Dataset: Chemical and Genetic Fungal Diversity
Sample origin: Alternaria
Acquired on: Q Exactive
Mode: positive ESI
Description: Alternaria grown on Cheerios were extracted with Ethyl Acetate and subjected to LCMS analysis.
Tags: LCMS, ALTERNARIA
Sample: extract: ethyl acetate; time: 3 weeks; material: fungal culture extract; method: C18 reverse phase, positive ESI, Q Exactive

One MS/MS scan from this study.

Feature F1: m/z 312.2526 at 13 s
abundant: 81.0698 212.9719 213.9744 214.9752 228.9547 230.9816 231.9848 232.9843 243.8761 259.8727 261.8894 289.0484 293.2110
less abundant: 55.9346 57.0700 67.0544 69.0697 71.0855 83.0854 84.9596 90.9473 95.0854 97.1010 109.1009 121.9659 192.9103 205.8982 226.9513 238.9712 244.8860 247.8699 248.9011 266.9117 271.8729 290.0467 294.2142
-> Best ion formula, uncertain: C18H34NO3+. Some main peaks are unassigned, so the spectrum may be mixed.
